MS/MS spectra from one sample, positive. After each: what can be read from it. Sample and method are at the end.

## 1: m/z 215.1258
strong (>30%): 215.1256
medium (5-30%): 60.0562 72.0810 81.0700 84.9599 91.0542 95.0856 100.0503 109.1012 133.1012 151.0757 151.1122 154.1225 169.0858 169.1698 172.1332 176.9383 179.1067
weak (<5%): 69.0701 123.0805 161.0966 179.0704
Low-mass fragments fit 100.0503 C3H6N3O+, 72.0810 C4H10N+. Retention 104 s.

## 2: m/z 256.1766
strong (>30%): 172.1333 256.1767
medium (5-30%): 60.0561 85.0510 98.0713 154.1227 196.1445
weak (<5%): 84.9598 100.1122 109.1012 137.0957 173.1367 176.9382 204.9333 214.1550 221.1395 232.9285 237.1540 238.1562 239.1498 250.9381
Tentative composition C10H26NO6+. This scan alone may not settle the call. Retention 105 s.
Peak assignments: 109.1012 C8H13+ | 154.1227 C9H16NO+ | 172.1333 C9H18NO2+ | 256.1767 C10H26NO6+ precursor

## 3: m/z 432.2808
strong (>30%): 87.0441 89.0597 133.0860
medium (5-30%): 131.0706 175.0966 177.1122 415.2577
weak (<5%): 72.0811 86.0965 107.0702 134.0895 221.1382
[M+NH4]+ of C18H38O10, probably Nonaethylene glycol, OCCOCCOCCOCCOCCOCCOCCOCCOCCO. Class: Organooxygen compounds. Retention 105 s.
Possible structures for C18H38O10 [M+NH4]+ (probability): Nonaethylene glycol, OCCOCCOCCOCCOCCOCCOCCOCCOCCO (0.87) | not listed (0.13)
Peak assignments: 87.0441 C4H7O2+ | 89.0597 C4H9O2+ from *CCOCCO | 131.0706 C6H11O3+ | 133.0860 C6H13O3+ from *CCOCCOCCO | 175.0966 C8H15O4+ | 177.1122 C8H17O4+ from *CCOCCOCCOCCO

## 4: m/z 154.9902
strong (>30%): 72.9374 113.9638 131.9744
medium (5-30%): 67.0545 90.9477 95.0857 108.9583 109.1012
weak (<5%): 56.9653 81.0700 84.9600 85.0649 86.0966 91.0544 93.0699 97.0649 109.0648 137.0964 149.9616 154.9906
Reads as inorganic or metal-containing ion. Retention 105 s.

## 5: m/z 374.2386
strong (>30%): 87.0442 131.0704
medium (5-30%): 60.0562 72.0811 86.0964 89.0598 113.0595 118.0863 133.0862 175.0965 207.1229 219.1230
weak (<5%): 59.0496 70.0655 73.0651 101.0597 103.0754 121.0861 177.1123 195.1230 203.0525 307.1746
Tentative composition C15H36NO9+. Retention 106 s.
Possible structures for C15H32O9 [M+NH4]+ (probability): COC(O)COCCOCCOCCOCCOCCOCCO (0.41) | not listed (0.59)
Peak assignments: 59.0496 C3H7O+ | 87.0442 C4H7O2+ | 89.0598 C4H9O2+ | 113.0595 C6H9O2+ | 121.0861 C5H13O3+ | 131.0704 C6H11O3+ | 133.0862 C6H13O3+ | 175.0965 C8H15O4+ | 195.1230 C8H19O5+ | 307.1746 C14H27O7+

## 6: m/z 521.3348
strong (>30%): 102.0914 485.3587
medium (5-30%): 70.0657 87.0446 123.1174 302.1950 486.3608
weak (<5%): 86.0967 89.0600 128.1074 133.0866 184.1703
Neutral losses: HCl to 485.3587. Low-mass fragments fit 123.1174 C9H15+, 102.0914 C5H12NO+, 87.0446 C4H7O2+, 70.0657 C4H8N+. Retention 107 s.

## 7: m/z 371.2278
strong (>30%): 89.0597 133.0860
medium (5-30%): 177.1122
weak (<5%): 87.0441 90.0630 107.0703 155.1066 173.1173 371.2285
[M+H]+ of C16H34O9, probably Octaethylene glycol, OCCOCCOCCOCCOCCOCCOCCOCCO. Class: Organooxygen compounds. Retention 107 s.
Possible structures for C16H34O9 [M+H]+ (probability): Octaethylene glycol, OCCOCCOCCOCCOCCOCCOCCOCCO (0.73) | not listed (0.27)
Peak assignments: 87.0441 C4H7O2+ | 89.0597 C4H9O2+ from *CCOCCO | 133.0860 C6H13O3+ from *CCOCCOCCO | 173.1173 C9H17O3+ | 177.1122 C8H17O4+ from *CCOCCOCCOCCO | 371.2285 C16H35O9+ precursor

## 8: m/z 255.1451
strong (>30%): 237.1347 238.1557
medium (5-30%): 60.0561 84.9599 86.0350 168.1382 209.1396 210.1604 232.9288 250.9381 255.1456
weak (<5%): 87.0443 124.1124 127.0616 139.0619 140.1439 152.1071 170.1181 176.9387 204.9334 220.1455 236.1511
C11H19N4O3+; most likely C11H18N4O3 as [M+H]+. No structure assigned. Retention 108 s.
Peak assignments: 124.1124 C8H14N+ | 139.0619 C5H7N4O+ | 168.1382 C10H18NO+ | 209.1396 C10H17N4O+ | 237.1347 C11H17N4O2+ | 255.1456 C11H19N4O3+ precursor

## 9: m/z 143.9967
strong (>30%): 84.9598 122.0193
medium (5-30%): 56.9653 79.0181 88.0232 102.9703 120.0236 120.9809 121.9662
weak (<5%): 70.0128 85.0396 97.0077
Reads as inorganic or metal-containing ion. This scan alone may not settle the call. Retention 108 s.

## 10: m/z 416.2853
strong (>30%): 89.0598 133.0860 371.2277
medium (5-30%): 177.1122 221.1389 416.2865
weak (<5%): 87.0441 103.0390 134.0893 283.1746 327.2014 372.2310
C18H42NO9+; most likely C18H38O9 as [M+NH4]+. No structure assigned. Class: Organooxygen compounds. Retention 108 s.
Possible structures for C18H38O9 [M+NH4]+ (probability): 3,6,9,12,15,18,21,24-octaoxahexacosan-1-ol, CCOCCOCCOCCOCCOCCOCCOCCOCCO (0.41) | not listed (0.59)
Peak assignments: 87.0441 C4H7O2+ | 89.0598 C4H9O2+ | 133.0860 C6H13O3+ | 177.1122 C8H17O4+ | 221.1389 C10H21O5+ | 283.1746 C12H27O7+ | 371.2277 C16H35O9+ | 416.2865 C18H42NO9+ precursor

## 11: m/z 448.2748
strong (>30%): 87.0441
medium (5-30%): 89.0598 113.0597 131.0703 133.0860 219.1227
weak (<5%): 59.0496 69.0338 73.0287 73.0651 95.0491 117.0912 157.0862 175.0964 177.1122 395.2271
Tentative composition C18H42NO11+. Retention 109 s.
Peak assignments: 73.0287 C3H5O2+ | 87.0441 C4H7O2+ | 89.0598 C4H9O2+ | 95.0491 C6H7O+ | 113.0597 C6H9O2+ | 131.0703 C6H11O3+ | 133.0860 C6H13O3+ | 219.1227 C10H19O5+

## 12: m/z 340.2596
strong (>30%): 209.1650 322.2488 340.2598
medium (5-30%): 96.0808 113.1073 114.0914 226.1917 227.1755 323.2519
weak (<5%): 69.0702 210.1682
[M+H]+ of C18H33N3O3, probably O=C1CCCCCNC(=O)CCCCCNC(=O)CCCCCN1. Class: Lactams. Retention 109 s.
Possible structures for C18H33N3O3 [M+H]+ (probability): O=C1CCCCCNC(=O)CCCCCNC(=O)CCCCCN1 (0.75) | not listed (0.25)
Peak assignments: 69.0702 C5H9+ | 96.0808 C6H10N+ | 113.1073 C6H13N2+ | 114.0914 C6H12NO+ | 209.1650 C12H21N2O+ | 226.1917 C12H24N3O+ | 227.1755 C12H23N2O2+ | 322.2488 C18H32N3O2+ | 340.2598 C18H34N3O3+ precursor

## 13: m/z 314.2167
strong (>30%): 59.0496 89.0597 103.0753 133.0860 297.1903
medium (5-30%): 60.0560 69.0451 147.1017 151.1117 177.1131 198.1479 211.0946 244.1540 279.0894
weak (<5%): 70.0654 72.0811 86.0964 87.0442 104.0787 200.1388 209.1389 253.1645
[M+NH4]+ of C13H28O7, probably hexaethylene glycol monomethyl ether, COCCOCCOCCOCCOCCOCCO. Class: Organooxygen compounds. Retention 109 s.
Possible structures for C13H28O7 [M+NH4]+ (probability): hexaethylene glycol monomethyl ether, COCCOCCOCCOCCOCCOCCO (0.77) | not listed (0.23)
Peak assignments: 59.0496 C3H7O+ | 89.0597 C4H9O2+ | 103.0753 C5H11O2+ from *CCOCCOC | 133.0860 C6H13O3+ | 147.1017 C7H15O3+ from *CCOCCOCCOC | 151.1117 C10H15O+ | 244.1540 C12H22NO4+ | 297.1903 C13H29O7+

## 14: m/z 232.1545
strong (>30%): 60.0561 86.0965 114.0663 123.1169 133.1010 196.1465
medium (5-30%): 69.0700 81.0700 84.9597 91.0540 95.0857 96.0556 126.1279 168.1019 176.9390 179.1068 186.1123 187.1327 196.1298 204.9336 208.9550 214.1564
Tentative composition C11H22NO4+. Retention 111 s.
Peak assignments: 69.0700 C5H9+ | 81.0700 C6H9+ | 86.0965 C5H12N+ | 91.0540 C7H7+ | 95.0857 C7H11+ | 123.1169 C9H15+ | 126.1279 C8H16N+ | 133.1010 C10H13+ | 168.1019 C9H14NO2+ | 179.1068 C11H15O2+ | 186.1123 C9H16NO3+ | 187.1327 C10H19O3+

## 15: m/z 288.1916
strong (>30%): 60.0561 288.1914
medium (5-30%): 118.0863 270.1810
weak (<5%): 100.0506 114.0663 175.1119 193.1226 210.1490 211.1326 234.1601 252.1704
C13H26N3O4+; most likely C13H25N3O4 as [M+H]+. No structure assigned. This scan alone may not settle the call. Retention 111 s.
Peak assignments: 118.0863 C5H12NO2+ | 211.1326 C12H19O3+ | 234.1601 C13H20N3O+ | 270.1810 C13H24N3O3+ | 288.1914 C13H26N3O4+ precursor

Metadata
Source given for the study: environmental samples
Acquired on: Q Exactive
Preparation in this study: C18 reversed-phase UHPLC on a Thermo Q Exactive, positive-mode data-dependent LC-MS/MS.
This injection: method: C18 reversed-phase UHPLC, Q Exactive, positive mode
Data set: EMP 500 Metabolomics
Repository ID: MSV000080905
